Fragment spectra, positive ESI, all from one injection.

add_spectrum(SpectrumId="S1", PrecursorMz=757.4792, msms=[(89.0604, 9), (101.0626, 8), (115.0791, 6), (133.0861, 7), (184.0750, 100), (185.0793, 7), (186.0831, 8), (327.2730, 5), (331.2030, 5), (345.1884, 5), (381.2510, 6), (399.2432, 5), (413.2042, 5), (435.7465, 6), (459.3065, 8), (461.3352, 6), (463.3582, 5), (496.3370, 6, "C24H51NO7P+"), (695.3820, 6), (701.3613, 5), (754.5173, 8), (755.4348, 6)])
ID: Tentatively the lipid PS 33:5 (C39H66NO10P, [M+NH4]+). RT = 6.1 min

add_spectrum(SpectrumId="S2", PrecursorMz=903.6844, msms=[(133.0873, 4), (184.0753, 27), (426.3279, 4), (427.3077, 5), (429.2891, 56), (430.2855, 16), (431.3175, 21), (432.3191, 5), (433.3286, 7), (433.3629, 5), (497.3832, 100), (498.3855, 42), (499.3900, 13), (511.3625, 18), (512.3680, 11, "C25H55NO7P+"), (513.3715, 5), (525.3442, 8), (643.5908, 6), (889.8267, 8), (890.8295, 5), (900.6310, 7), (901.6256, 5)])
ID: Ion formula probably C47H97N2NaO10P+. Another ion of the same compound would help confirm this. RT = 8.1 min

add_spectrum(SpectrumId="S3", PrecursorMz=856.5776, msms=[(86.0964, 3), (175.1349, 3), (184.0752, 100), (185.0787, 6), (379.2845, 8, "C23H39O4+"), (381.3016, 4, "C23H41O4+"), (382.3051, 3), (497.3862, 7), (498.3865, 4), (499.3853, 3), (513.3696, 3), (673.5004, 4), (794.4899, 6), (795.4773, 6), (797.4979, 10), (798.4990, 3), (799.5061, 5), (800.5165, 3), (852.5391, 3), (853.5668, 10), (854.5599, 7), (856.5677, 15)])
ID: Likely the lipid PC 42:9 (C50H82NO8P, [M+H]+). RT = 7.9 min

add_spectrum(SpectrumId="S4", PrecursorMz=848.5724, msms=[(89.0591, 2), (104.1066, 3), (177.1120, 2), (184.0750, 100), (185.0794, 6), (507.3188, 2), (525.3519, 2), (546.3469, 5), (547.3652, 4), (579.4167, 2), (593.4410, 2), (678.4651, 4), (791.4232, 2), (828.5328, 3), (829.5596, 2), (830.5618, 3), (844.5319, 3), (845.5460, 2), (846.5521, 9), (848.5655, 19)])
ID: Ion formula probably C48H83NO9P+. RT = 6.8 min

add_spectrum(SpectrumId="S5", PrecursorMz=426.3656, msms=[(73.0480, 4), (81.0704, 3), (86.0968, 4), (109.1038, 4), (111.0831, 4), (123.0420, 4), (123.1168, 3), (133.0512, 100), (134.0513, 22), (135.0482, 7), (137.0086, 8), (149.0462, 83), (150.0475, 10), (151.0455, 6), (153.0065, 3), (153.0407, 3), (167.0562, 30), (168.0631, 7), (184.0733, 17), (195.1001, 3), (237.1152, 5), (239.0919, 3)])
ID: Reads as siloxane background ion. RT = 9.1 min

add_spectrum(SpectrumId="S6", PrecursorMz=851.2648, msms=[(117.0916, 10, "C6H13O2+"), (175.1331, 11, "C9H19O3+"), (186.1231, 16), (214.1363, 10), (215.1505, 9), (223.0590, 17), (227.8097, 12), (297.0800, 19), (355.0682, 31), (357.0715, 11), (371.0998, 82), (372.0990, 15), (373.0982, 9), (429.0889, 11), (431.0827, 15), (445.1167, 39), (446.1228, 21), (848.5678, 12), (849.4389, 9), (849.5669, 16), (849.6539, 17), (851.2568, 100, "precursor")])
ID: Ion formula probably C30H52NaO26+. RT = 10.7 min

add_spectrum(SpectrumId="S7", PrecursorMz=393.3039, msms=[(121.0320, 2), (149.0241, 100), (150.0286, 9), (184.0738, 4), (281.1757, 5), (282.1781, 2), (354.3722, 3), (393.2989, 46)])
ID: Ion C22H42NaO4+, likely [M+Na]+ of C22H42O4; structure open. RT = 9.0 min

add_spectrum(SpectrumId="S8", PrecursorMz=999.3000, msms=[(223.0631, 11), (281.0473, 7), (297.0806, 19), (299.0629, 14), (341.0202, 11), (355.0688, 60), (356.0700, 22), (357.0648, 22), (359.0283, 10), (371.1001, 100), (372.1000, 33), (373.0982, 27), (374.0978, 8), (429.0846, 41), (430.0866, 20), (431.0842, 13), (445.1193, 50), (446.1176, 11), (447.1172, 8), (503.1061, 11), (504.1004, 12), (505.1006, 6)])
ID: Reads as siloxane background ion. RT = 10.9 min

add_spectrum(SpectrumId="S9", PrecursorMz=834.5945, msms=[(86.0995, 2), (89.0600, 2), (133.0846, 2), (184.0756, 100, "C12H10NO+"), (185.0782, 8), (186.0810, 2), (507.3624, 3), (678.4620, 3), (800.5416, 2), (818.5252, 3), (830.5378, 2), (831.5780, 3), (832.5767, 8)])
ID: Tentatively the lipid PC 40:6 (C48H84NO8P, [M+H]+). A better scan would help confirm this. RT = 6.5 min

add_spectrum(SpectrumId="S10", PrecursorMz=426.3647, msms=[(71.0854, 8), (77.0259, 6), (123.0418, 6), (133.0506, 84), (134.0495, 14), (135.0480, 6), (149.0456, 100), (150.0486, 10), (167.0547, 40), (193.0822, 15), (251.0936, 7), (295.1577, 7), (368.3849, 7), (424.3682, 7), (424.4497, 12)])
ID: Reads as siloxane background ion. RT = 10.2 min

add_spectrum(SpectrumId="S11", PrecursorMz=794.5984, msms=[(87.0442, 3), (89.0609, 4), (101.0601, 4, "C5H9O2+"), (102.0682, 2), (115.0758, 3), (117.0921, 10, "C6H13O2+"), (125.0019, 2), (131.0731, 2), (133.0865, 7), (166.0891, 2), (168.1068, 2), (175.1358, 5), (177.1125, 3), (184.0753, 100), (185.0784, 4), (221.1419, 4), (790.5532, 4), (791.5001, 5), (791.5754, 4), (792.5771, 9), (794.5870, 12)])
ID: Likely the lipid PC O-38:5 (C46H84NO7P, [M+H]+). RT = 8.7 min

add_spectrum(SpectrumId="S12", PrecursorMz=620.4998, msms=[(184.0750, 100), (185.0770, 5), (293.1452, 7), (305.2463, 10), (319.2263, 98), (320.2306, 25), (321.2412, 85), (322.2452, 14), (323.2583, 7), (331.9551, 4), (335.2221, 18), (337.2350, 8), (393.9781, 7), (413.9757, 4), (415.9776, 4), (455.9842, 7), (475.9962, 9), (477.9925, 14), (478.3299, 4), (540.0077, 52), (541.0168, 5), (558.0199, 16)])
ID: Ion formula probably C34H71NO6P+. RT = 6.3 min

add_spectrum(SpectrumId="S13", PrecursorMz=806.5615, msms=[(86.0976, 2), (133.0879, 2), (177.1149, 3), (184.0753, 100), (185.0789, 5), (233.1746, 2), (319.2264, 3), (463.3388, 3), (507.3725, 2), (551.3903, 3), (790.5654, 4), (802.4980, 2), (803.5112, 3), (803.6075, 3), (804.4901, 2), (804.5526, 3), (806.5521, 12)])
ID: Ion C46H81NO8P+, likely [M+H]+ of C46H80NO8P; structure open. Class: Glycerophospholipids. RT = 6.3 min

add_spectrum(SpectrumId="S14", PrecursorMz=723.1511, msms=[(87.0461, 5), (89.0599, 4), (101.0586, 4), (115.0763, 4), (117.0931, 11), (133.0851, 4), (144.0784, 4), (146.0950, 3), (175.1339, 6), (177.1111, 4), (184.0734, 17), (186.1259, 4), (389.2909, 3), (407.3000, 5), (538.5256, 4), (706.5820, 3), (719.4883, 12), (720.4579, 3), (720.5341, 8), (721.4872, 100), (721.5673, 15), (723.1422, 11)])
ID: Ion formula probably C30H36KO18+. Another ion of the same compound would help confirm this. RT = 9.3 min

add_spectrum(SpectrumId="S15", PrecursorMz=648.6357, msms=[(81.0703, 5, "C6H9+"), (97.1016, 3), (123.0432, 4, "C7H7O2+"), (257.0186, 3), (262.2529, 28, "C18H32N+"), (264.2686, 100, "C18H34N+"), (265.0953, 3), (265.2704, 11), (280.2655, 8, "C18H34NO+"), (282.2766, 20, "C18H36NO+"), (297.3010, 3), (298.1171, 3), (407.3012, 4), (631.6124, 4), (635.5362, 4), (645.4169, 4), (645.4886, 4), (645.5441, 9), (646.4895, 4), (646.5517, 6)])
ID: Ion C42H82NO3+, likely [M+H]+ of C42H81NO3; structure open. RT = 10.9 min

add_spectrum(SpectrumId="S16", PrecursorMz=831.5858, msms=[(117.0921, 10, "C6H13O2+"), (175.1336, 4, "C9H19O3+"), (177.1137, 5), (184.0750, 87), (185.0816, 4), (233.1767, 7), (429.2895, 4), (497.3839, 100), (498.3873, 59, "C25H57NO6P+"), (499.3876, 32), (500.3837, 8, "C28H55NO4P+"), (796.5468, 6, "C44H79NO9P+ (H2O + NH3 lost)"), (814.5591, 15, "C44H81NO10P+ (NH3 lost)"), (815.5701, 5), (816.5684, 6), (818.5966, 3), (827.6535, 5), (828.5626, 8), (828.6287, 8), (829.5625, 16), (829.6694, 8), (831.5751, 32)])
ID: Tentatively the lipid PC 36:4;O2 (C44H80NO10P, [M+NH4]+). RT = 8.0 min

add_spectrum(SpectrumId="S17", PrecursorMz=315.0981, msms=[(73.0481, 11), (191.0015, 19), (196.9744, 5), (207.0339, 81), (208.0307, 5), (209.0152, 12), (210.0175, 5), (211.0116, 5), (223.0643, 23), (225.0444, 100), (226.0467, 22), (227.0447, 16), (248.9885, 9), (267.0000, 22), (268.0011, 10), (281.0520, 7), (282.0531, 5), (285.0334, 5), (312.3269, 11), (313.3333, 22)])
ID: Reads as siloxane background ion. RT = 9.3 min

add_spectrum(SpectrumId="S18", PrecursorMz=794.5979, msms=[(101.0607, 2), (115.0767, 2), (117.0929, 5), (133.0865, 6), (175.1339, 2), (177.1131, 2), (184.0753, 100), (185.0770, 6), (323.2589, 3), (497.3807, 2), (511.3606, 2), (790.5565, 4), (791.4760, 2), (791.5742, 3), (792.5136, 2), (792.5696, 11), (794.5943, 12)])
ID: Likely the lipid PC O-38:5 (C46H84NO7P, [M+H]+). RT = 8.0 min

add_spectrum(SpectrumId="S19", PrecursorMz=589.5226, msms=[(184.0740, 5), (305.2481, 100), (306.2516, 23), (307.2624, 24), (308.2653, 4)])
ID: Ion formula probably C36H70NaO4+. RT = 7.6 min

add_spectrum(SpectrumId="S20", PrecursorMz=650.4824, msms=[(86.0996, 3), (87.0457, 3), (101.0608, 2), (117.0924, 8, "C6H13O2+"), (121.0150, 4), (133.0861, 5), (137.0095, 5), (149.0455, 2), (153.0039, 3), (166.0883, 2), (175.1368, 4), (184.0751, 100), (185.0773, 10), (321.2407, 2), (323.2536, 4), (365.2189, 3), (369.2648, 3), (647.4038, 4), (647.4533, 6), (647.5179, 4), (648.3603, 3), (648.4109, 4)])
ID: Ion formula probably C34H69NO8P+. The call may need more than this one scan. RT = 8.3 min

add_spectrum(SpectrumId="S21", PrecursorMz=277.2185, msms=[(69.0701, 9, "C5H9+"), (71.0510, 9, "C4H7O+"), (77.0399, 12, "C6H5+"), (79.0553, 19, "C6H7+"), (81.0699, 22, "C6H9+"), (83.0512, 10), (85.0294, 9, "C4H5O2+"), (91.0556, 9, "C7H7+"), (95.0499, 100, "C6H7O+"), (99.0449, 8, "C5H7O2+"), (107.0863, 12, "C8H11+"), (109.0652, 15, "C7H9O+"), (111.0443, 11, "C6H7O2+"), (111.0828, 6), (121.0298, 6, "C7H5O2+"), (121.0662, 10, "C8H9O+"), (123.0844, 8), (124.0528, 17), (133.0514, 7), (137.0583, 12, "C8H9O2+"), (149.0239, 66), (150.0276, 9)])
ID: Ion formula probably C18H29O2+. RT = 6.2 min

add_spectrum(SpectrumId="S22", PrecursorMz=708.4909, msms=[(89.0613, 9), (133.0864, 12), (165.0909, 2), (177.1117, 4), (184.0752, 100), (185.0797, 8), (186.0822, 2), (233.1890, 3), (277.2200, 5), (319.2233, 4), (321.2396, 9, "C20H33O3+"), (365.2780, 3), (367.2596, 2), (381.2461, 5), (383.2492, 4), (397.2426, 2), (413.2701, 4), (506.3654, 3), (705.3893, 3), (705.4487, 3), (706.4471, 3), (708.4860, 11)])
ID: Ion formula probably C40H71NO7P+. A better scan would help confirm this. RT = 5.9 min

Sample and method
Acquired on: maXis
Study design: Stool and serum metabolomes of patients with inflammatory bowel disease (Crohn's disease, ulcerative colitis) and healthy controls were profiled by untargeted LC-MS/MS. The design compares disease groups and sample types to find molecular signatures of Crohn's disease location and severity.
This injection: run type: blank
Project: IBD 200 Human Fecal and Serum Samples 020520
